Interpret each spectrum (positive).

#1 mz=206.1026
86.0602 (577, C4H8NO+), 88.0758 (390, C4H10NO+), 97.0286 (290, C5H5O2+), 98.0601 (718, C5H8NO+), 99.0441 (503, C5H7O2+), 104.0707 (361, C4H10NO2+), 112.0758 (324, C6H10NO+), 113.0599 (272, C6H9O2+), 114.0551 (386, C5H8NO2+), 116.0707 (262, C5H10NO2+), 118.0863 (768, C5H12NO2+), 128.0707 (305, C6H10NO2+), 142.0863 (323, C7H12NO2+), 156.0656 (423, C7H10NO3+), 174.1130 (999), 188.0916 (309, C8H14NO4+), 188.1073 (728), 188.1437 (457)
-> Ion C8H16NO5+, likely [M+H]+ of C8H15NO5; structure open. (p = 0.91). Elutes at 38 s.

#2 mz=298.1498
85.0285 (198, C4H5O2+), 87.0443 (277, C4H7O2+), 97.0285 (245, C5H5O2+), 99.0442 (215, C5H7O2+), 111.0441 (309, C6H7O2+), 127.0391 (931, C6H7O3+), 139.0392 (569, C7H7O3+), 153.0549 (321, C8H9O3+), 169.0496 (268, C8H9O4+), 171.0652 (318, C8H11O4+), 181.0496 (268, C9H9O4+), 199.0603 (999, C9H11O5+), 213.0759 (510, C10H13O5+), 217.0708 (226, C9H13O6+), 231.0867 (453, C10H15O6+), 245.1014 (258, C11H17O6+), 249.0974 (226, C10H17O7+), 281.1128 (203)
-> Ion C11H24NO8+, likely [M+NH4]+ of C11H20O8; structure open. (p = 0.89). Elutes at 67 s.

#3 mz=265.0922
81.0338 (155, C5H5O+), 84.0446 (168), 85.0286 (330, C4H5O2+), 97.0285 (330, C5H5O2+), 103.0391 (214, C4H7O3+), 111.0441 (218, C6H7O2+), 115.0391 (280, C5H7O3+), 126.0551 (585), 127.0391 (712, C6H7O3+), 128.0706 (278), 139.0392 (306, C7H7O3+), 151.0392 (199, C8H7O3+), 169.0496 (233, C8H9O4+), 170.0813 (749), 188.0919 (709), 229.0707 (309, C10H13O6+), 247.1082 (999), 247.1443 (251)
-> Ion C10H17O8+, likely [M+H]+ of C10H16O8; structure open. (p = 0.84). Elutes at 67 s.

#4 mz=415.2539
87.0442 (72, C4H7O2+), 89.0599 (999, C4H9O2+ (piece *CCOCCO)), 99.0440 (23), 111.0443 (23), 131.0707 (24), 133.0860 (563, C6H13O3+ (piece *CCOCCOCCO)), 163.0758 (23), 177.1124 (105, C8H17O4+ (piece *CCOCCOCCOCCO)), 287.1281 (21), 316.1259 (35), 333.1346 (25), 334.0986 (21), 334.1352 (38), 344.1215 (22), 362.1307 (54), 380.1022 (27), 380.1414 (77), 398.1540 (47)
-> Likely Nonaethylene glycol, OCCOCCOCCOCCOCCOCCOCCOCCOCCO (C18H38O10, [M+H]+). Class: Organooxygen compounds. (p = 0.88). Elutes at 221 s.
Chance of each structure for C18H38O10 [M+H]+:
- Nonaethylene glycol, OCCOCCOCCOCCOCCOCCOCCOCCOCCO (0.88)
- none of these (0.12)

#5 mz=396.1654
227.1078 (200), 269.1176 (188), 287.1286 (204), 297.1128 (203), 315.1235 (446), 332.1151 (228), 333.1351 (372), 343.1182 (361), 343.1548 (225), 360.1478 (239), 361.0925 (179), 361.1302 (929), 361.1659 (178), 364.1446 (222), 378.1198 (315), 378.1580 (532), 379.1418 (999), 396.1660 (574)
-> Ion C19H26NO8+, likely [M+NH4]+ of C19H22O8; structure open. Elutes at 225 s.

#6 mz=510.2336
95.0493 (433, C6H7O+), 107.0857 (532, C8H11+), 109.0652 (470, C7H9O+), 119.0859 (405, C9H11+), 157.1015 (387, C12H13+), 171.1171 (374, C13H15+), 337.1445 (381), 369.1706 (415, C22H25O5+), 397.1633 (517), 415.1776 (441), 425.1569 (409), 429.1905 (606, C24H29O7+), 443.1672 (448), 447.2031 (414, C24H31O8+), 457.1757 (452), 461.1856 (538), 475.1934 (999), 493.2100 (588)
-> Ion C25H36NO10+, likely [M+NH4]+ of C25H32O10; structure open. (p = 0.96). Elutes at 419 s.

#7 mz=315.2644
81.0701 (31), 95.0856 (32), 99.0441 (60, C5H7O2+), 100.0475 (23), 107.0856 (23), 133.1012 (22), 135.0805 (27), 145.1010 (22), 155.1431 (37), 157.1015 (22), 163.0755 (23), 177.0913 (30), 212.2010 (999, C13H26NO+), 227.1178 (44), 241.0975 (65), 255.1137 (133), 283.1078 (132), 297.1866 (21)
-> Ion C17H35N2O3+, likely [M+H]+ of C17H34N2O3; structure open. (p = 0.71). Elutes at 434 s.
Chance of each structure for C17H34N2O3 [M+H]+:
- 2-[3-(decanoylamino)propyl-dimethylazaniumyl]acetate, CCCCCCCCCC(=O)NCCC[N+](C)(C)CC(=O)[O-] (0.30)
- none of these (0.70)

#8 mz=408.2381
119.0855 (320, C9H11+), 133.1012 (289, C10H13+), 285.1487 (307), 313.1430 (352, C19H21O4+), 313.1799 (548, C20H25O3+), 327.1959 (384, C21H27O3+), 331.1538 (467, C19H23O5+), 331.1912 (385, C20H27O4+), 341.1755 (482, C21H25O4+), 345.1690 (479, C20H25O5+), 345.2067 (502, C21H29O4+), 355.1904 (363, C22H27O4+), 359.1485 (407), 359.1863 (541, C21H27O5+), 373.1630 (474), 373.2017 (999, C22H29O5+), 391.1745 (794), 391.2130 (585, C22H31O6+)
-> Tentatively COc1c(C(C)C)c(O)c(O)c2c1C(OC)C1OC(=O)C23CCCC(C)(C)C13 or a related isomer (C22H30O6, [M+NH4]+). (p = 0.51). Elutes at 542 s.

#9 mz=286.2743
81.0701 (11, C6H9+), 95.0859 (14, C7H11+), 107.0855 (10, C8H11+), 112.0758 (13, C6H10NO+), 118.0863 (202, C5H12NO2+), 135.0445 (18), 153.0913 (13), 191.1441 (11), 201.0547 (132), 209.1535 (11), 219.1382 (24), 223.1684 (8), 227.2009 (31, C14H27O2+), 237.1123 (11), 237.1489 (16), 251.1652 (15), 269.1778 (11), 286.2751 (999, C17H36NO2+ precursor)
-> Best ion formula, uncertain: C17H36NO2+. (p = 0.84). Elutes at 571 s.

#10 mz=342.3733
81.0700 (40, C6H9+), 83.0858 (130, C6H11+), 93.0699 (29), 95.0855 (50, C7H11+), 97.1013 (60, C7H13+), 107.0855 (34), 109.1012 (39, C8H13+), 119.0857 (29), 121.1011 (31), 133.1013 (39), 161.1322 (33), 186.2218 (274, C12H28N+), 221.1527 (31), 233.1172 (30), 275.1645 (39), 293.1384 (31), 293.1748 (49), 342.3730 (999, C22H48NO+ precursor)
-> Ion formula C22H48NO+; adduct and structure open. A better scan would help confirm this. (p = 0.98). Elutes at 588 s.
Chance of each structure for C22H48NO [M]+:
- CCCCCCCCCC[N+](C)(C)CCCCCCCCCCO (in silico) (0.12)
- decyl-(2-hydroxydecyl)-dimethylazanium, CCCCCCCCCC[N+](C)(C)CC(O)CCCCCCCC (0.07)
- none of these (0.81)

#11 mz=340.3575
81.0701 (135, C6H9+), 91.0543 (239), 95.0855 (122, C7H11+), 99.0806 (121, C6H11O+), 107.0857 (82, C8H11+), 109.1012 (86, C8H13+), 119.0856 (87), 121.1012 (97, C9H13+), 123.1170 (123, C9H15+), 133.1012 (84), 155.1432 (608, C10H19O+), 231.1381 (87), 245.1541 (90), 273.1486 (83), 287.2007 (122), 291.1593 (130), 305.2114 (130), 340.3584 (999, C22H46NO+ precursor)
-> Best ion formula, uncertain: C22H46NO+. A better scan would help confirm this. (p = 0.79). Elutes at 590 s.

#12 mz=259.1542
111.0078 (42, C5H3O3+), 129.0183 (999, C5H5O4+), 143.0856 (44, C11H11+), 145.1012 (58, C11H13+), 157.1011 (69, C12H13+), 159.1165 (43, C12H15+), 171.1168 (80), 185.0807 (94, C9H13O4+), 185.0964 (46), 185.1326 (64), 199.1119 (127), 199.1481 (79), 201.1280 (41), 227.1070 (92), 241.1234 (51), 241.1590 (110), 241.2716 (56), 245.1171 (47)
-> Ion C13H23O5+, likely [M+H]+ of C13H22O5; structure open. A better scan would help confirm this. (p = 0.85). Elutes at 592 s.
Chance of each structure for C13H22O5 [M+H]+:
- dibutyl 2-acetylpropanedioate, CCCCOC(=O)C(C(C)=O)C(=O)OCCCC (0.11)
- dibutyl 3-oxopentanedioate, CCCCOC(=O)CC(=O)CC(=O)OCCCC (0.03)
- none of these (0.86)

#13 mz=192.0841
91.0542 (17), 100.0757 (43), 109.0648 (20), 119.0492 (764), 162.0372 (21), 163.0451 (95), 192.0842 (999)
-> Best ion formula, uncertain: C11H14NS+. The call may need more than this one scan. Elutes at 607 s.

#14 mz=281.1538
81.0701 (140, C6H9+), 95.0856 (165, C7H11+), 105.0336 (230, C7H5O+), 107.0855 (105, C8H11+), 109.1012 (112, C8H13+), 119.0857 (103, C9H11+), 121.1012 (106, C9H13+), 133.1012 (106, C10H13+), 147.1171 (109, C11H15+), 175.0755 (922, C11H11O2+), 203.1800 (108), 221.1902 (119), 235.1484 (194, C18H19+), 249.1487 (201), 249.1851 (504), 253.1589 (137, C18H21O+), 263.1433 (999, C19H19O+), 281.1536 (902, C19H21O2+ precursor)
-> Ion C19H21O2+, likely [M+H]+ of C19H20O2; structure open. (p = 0.84). Elutes at 624 s.

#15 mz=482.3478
85.1014 (654, C6H13+), 87.0442 (100, C4H7O2+), 89.0598 (999), 99.1169 (75, C7H15+), 104.1071 (118, C5H14NO+), 117.0912 (180, C6H13O2+), 133.0860 (334), 141.1638 (106, C10H21+), 149.0963 (103, C10H13O+), 166.1228 (194, C10H16NO+), 177.1124 (79), 185.1904 (110, C12H25O+), 221.1377 (72), 229.2165 (191, C14H29O2+), 273.2426 (310, C16H33O3+), 372.2913 (77), 379.3058 (77, C20H43O6+), 437.3477 (292)
-> Ion formula C27H48NO6+; adduct and structure open. A better scan would help confirm this. (p = 0.95). Elutes at 636 s.

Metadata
Source given for the study: environmental samples
Acquired on: Q Exactive
Study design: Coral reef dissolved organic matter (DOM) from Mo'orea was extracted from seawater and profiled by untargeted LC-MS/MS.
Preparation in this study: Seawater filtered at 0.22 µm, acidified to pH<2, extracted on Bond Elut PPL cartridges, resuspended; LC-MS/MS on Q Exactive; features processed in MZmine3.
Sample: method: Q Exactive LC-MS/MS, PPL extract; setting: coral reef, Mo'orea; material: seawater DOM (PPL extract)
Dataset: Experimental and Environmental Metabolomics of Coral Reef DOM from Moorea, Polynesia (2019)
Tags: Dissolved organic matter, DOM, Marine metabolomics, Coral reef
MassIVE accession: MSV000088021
